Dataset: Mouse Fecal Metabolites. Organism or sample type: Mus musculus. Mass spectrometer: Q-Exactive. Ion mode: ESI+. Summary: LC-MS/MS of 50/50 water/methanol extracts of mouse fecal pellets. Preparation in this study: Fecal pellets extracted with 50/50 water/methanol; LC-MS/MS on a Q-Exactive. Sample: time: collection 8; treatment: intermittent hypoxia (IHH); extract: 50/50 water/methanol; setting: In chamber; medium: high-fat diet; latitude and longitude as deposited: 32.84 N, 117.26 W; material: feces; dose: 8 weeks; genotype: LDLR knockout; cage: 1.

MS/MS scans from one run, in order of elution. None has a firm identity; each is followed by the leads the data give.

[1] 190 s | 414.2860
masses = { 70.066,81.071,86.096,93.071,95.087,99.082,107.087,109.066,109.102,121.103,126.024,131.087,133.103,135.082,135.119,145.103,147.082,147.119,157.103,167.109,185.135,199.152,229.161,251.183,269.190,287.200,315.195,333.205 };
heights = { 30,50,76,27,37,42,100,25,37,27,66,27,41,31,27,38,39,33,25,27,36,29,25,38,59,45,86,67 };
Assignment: Tentative composition C22H40NO6+. This ion alone may not settle the call.
Peak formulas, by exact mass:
  m/z 70.066 C4H8N+
  m/z 81.071 C6H9+
  m/z 86.096 C5H12N+
  m/z 93.071 C7H9+
  m/z 95.087 C7H11+
  m/z 99.082 C6H11O+
  m/z 107.087 C8H11+
  m/z 109.066 C7H9O+
  m/z 109.102 C8H13+
  m/z 121.103 C9H13+
  m/z 251.183 C12H27O5+ (C10H13NO lost)
  m/z 269.190 C19H25O+ (C3H15NO5 lost)
  m/z 287.200 C19H27O2+ (C3H13NO4 lost)
  m/z 315.195 C20H27O3+ (C2H13NO3 lost)
  m/z 333.205 C20H29O4+ (C2H11NO2 lost)

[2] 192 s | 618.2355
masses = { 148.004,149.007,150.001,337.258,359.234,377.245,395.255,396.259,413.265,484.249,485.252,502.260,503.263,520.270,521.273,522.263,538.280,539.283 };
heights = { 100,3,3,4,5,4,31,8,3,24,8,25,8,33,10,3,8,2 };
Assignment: [M+Na]+ of C26H45NO10S2; a weak lead is 3-Sulfocholyltaurine, CC(CCC(=O)NCCS(=O)(=O)O)C1CCC2C3C(O)CC4CC(OS(=O)(=O)O)CCC4(C)C3CC(O)C12C or something close to it. Likely class: Steroids and steroid derivatives.
Peak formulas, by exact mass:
  m/z 520.270 C26H43NNaO6S+ (H2O4S lost)
  m/z 538.280 C26H45NNaO7S+ (SO3 lost)
Ranked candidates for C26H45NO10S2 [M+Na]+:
  3-Sulfocholyltaurine, CC(CCC(=O)NCCS(=O)(=O)O)C1CCC2C3C(O)CC4CC(OS(=O)(=O)O)CCC4(C)C3CC(O)C12C, p=0.14
  CC(CCC(=O)NCCS(=O)(=O)O)C1CCC2C3C(OS(=O)(=O)O)CC4CC(O)CCC4(C)C3CC(O)C12C, p=0.09
  CC(CCC(=O)NCCS(=O)(=O)O)C1CCC2C3C(OS(=O)(=O)O)C(O)C4CC(O)CCC4(C)C3CCC12C, p=0.07
  none of these, p=0.70

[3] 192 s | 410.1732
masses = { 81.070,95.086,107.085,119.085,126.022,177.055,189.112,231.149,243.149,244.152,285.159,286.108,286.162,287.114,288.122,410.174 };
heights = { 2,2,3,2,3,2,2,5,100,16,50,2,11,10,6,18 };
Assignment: Tentative composition C19H28N3O5S+.
Peak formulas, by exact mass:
  m/z 231.149 C14H19N2O+ (C5H9NO4S lost)
  m/z 243.149 C15H19N2O+ (C4H9NO4S lost)
  m/z 285.159 C17H21N2O2+ (C2H7NO3S lost)
  m/z 288.122 C16H18NO4+ (C3H10N2OS lost)
  m/z 410.174 C19H28N3O5S+ (precursor)

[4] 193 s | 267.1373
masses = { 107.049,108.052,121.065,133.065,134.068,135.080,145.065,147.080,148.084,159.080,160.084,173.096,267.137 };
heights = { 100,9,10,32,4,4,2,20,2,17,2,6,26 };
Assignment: C18H19O2+; most likely C18H18O2 as [M+H]+. No structure assigned.
Peak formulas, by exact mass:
  m/z 107.049 C7H7O+ (C11H12O lost)
  m/z 121.065 C8H9O+ (C10H10O lost)
  m/z 133.065 C9H9O+ (C9H10O lost)
  m/z 135.080 C9H11O+ (C9H8O lost)
  m/z 147.080 C10H11O+ (C8H8O lost)
  m/z 159.080 C11H11O+ (C7H8O lost)
  m/z 173.096 C12H13O+ (C6H6O lost)
  m/z 267.137 C18H19O2+ (precursor)
Ranked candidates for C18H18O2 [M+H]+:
  4b,5,6,10b,11,12-hexahydrochrysene-2,8-diol, Oc1ccc2c(c1)CCC1c3ccc(O)cc3CCC21, p=0.08
  Oc1ccc2c(c1)CCC1(C2)Cc2ccc(O)cc2C1, p=0.05
  Oc1ccc2c(c1)CC1(CC2)Cc2ccc(O)cc2C1, p=0.04
  none of these, p=0.83

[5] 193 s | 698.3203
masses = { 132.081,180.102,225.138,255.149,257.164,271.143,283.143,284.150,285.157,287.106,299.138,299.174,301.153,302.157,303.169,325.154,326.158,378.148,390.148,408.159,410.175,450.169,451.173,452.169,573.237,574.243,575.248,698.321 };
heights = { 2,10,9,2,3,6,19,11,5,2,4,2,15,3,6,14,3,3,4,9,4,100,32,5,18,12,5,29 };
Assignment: C35H48N5O8S+; most likely C35H47N5O8S as [M+H]+. No structure assigned. Likely class: Tetrapyrroles and derivatives.
Peak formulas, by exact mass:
  m/z 180.102 C10H14NO2+
  m/z 303.169 C17H23N2O3+
  m/z 452.169 C25H26NO7+
  m/z 573.237 C28H37N4O7S+ (C7H11NO lost)
  m/z 698.321 C35H48N5O8S+ (precursor)

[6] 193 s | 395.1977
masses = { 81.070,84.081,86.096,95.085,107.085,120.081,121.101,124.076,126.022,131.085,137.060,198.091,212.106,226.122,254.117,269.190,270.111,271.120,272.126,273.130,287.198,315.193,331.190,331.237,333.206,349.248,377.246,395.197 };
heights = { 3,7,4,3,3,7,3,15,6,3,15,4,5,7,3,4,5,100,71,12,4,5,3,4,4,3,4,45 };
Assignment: Tentative composition C23H27N2O4+.
Peak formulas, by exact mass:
  m/z 84.081 C5H10N+
  m/z 120.081 C8H10N+
  m/z 124.076 C7H10NO+
  m/z 137.060 C8H9O2+
  m/z 198.091 C13H12NO+ (C10H15NO3 lost)
  m/z 212.106 C14H14NO+ (C9H13NO3 lost)
  m/z 226.122 C15H16NO+ (C8H11NO3 lost)
  m/z 269.190 C19H25O+ (C4H2N2O3 lost)
  m/z 270.111 C16H16NO3+ (C7H11NO lost)
  m/z 272.126 C16H18NO3+ (C7H9NO lost)
  m/z 395.197 C23H27N2O4+ (precursor)

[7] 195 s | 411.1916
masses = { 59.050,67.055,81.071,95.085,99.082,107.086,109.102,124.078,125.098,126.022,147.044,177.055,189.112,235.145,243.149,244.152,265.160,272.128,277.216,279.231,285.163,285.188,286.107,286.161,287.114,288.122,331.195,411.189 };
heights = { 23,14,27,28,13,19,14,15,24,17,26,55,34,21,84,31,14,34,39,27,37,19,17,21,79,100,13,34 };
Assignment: [M+H]+ of C23H26N2O5; best candidate, uncertain: COc1cc(C=CC(=O)NCCCCNC(=O)C=Cc2ccc(O)cc2)ccc1O. Likely class: Cinnamic acids and derivatives. A better scan would help confirm this.
Peak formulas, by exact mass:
  m/z 59.050 C3H7O+
  m/z 67.055 C5H7+
  m/z 81.071 C6H9+
  m/z 95.085 C7H11+
  m/z 99.082 C6H11O+
  m/z 107.086 C8H11+
  m/z 109.102 C8H13+
  m/z 147.044 C9H7O2+
  m/z 177.055 C10H9O3+
  m/z 189.112 C9H17O4+
  m/z 235.145 C13H19N2O2+ (C10H8O3 lost)
  m/z 243.149 C15H19N2O+ (C8H8O4 lost)
  m/z 265.160 C19H21O+ (C4H6N2O4 lost)
  m/z 272.128 C16H18NO3+ (C7H9NO2 lost)
  m/z 285.163 C22H21+ (CH6N2O5 lost)
  m/z 286.107 C16H16NO4+ (C7H11NO lost)
  m/z 286.161 C21H20N+ (C2H7NO5 lost)
  m/z 288.122 C16H18NO4+ (C7H9NO lost)
  m/z 411.189 C23H27N2O5+ (precursor)
Ranked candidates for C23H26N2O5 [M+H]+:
  COc1cc(C=CC(=O)NCCCCNC(=O)C=Cc2ccc(O)cc2)ccc1O, p=0.64
  Coumaroyl feruloylputrescine, COc1cc(C=CC(=O)N(CCCCN)C(=O)C=Cc2ccc(O)cc2)ccc1O, p=0.03
  none of these, p=0.33

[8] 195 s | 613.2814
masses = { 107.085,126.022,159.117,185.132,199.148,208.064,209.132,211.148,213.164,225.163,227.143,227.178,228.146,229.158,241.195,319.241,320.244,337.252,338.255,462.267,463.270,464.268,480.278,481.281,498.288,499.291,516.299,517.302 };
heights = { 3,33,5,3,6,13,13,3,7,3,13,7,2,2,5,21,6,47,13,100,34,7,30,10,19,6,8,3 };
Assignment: [M+NH4]+ of C26H45NO10S2; a weak lead is 3-Sulfocholyltaurine, CC(CCC(=O)NCCS(=O)(=O)O)C1CCC2C3C(O)CC4CC(OS(=O)(=O)O)CCC4(C)C3CC(O)C12C or something close to it. Likely class: Steroids and steroid derivatives.
Peak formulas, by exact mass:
  m/z 126.022 C2H8NO3S+
  m/z 159.117 C12H15+
  m/z 199.148 C15H19+
  m/z 208.064 C7H14NO4S+
  m/z 213.164 C16H21+
  m/z 227.143 C16H19O+
  m/z 227.178 C17H23+
  m/z 241.195 C18H25+
  m/z 462.267 C22H40NO9+ (C4H9NOS2 lost)
  m/z 464.268 C22H42NO7S+ (C4H7NO3S lost)
  m/z 498.288 C23H48NO6S2+ (C3HNO4 lost)
  m/z 516.299 C26H46NO7S+ (H3NO3S lost)
Ranked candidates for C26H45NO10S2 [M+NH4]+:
  3-Sulfocholyltaurine, CC(CCC(=O)NCCS(=O)(=O)O)C1CCC2C3C(O)CC4CC(OS(=O)(=O)O)CCC4(C)C3CC(O)C12C, p=0.28
  CC(CCC(=O)NCCS(=O)(=O)O)C1CCC2C3C(OS(=O)(=O)O)CC4CC(O)CCC4(C)C3CC(O)C12C, p=0.14
  CC(CCC(=O)NCCS(=O)(=O)O)C1CCC2C3C(O)CC4CC(O)CCC4(C)C3CC(OS(=O)(=O)O)C12C (in silico), p=0.03
  none of these, p=0.55
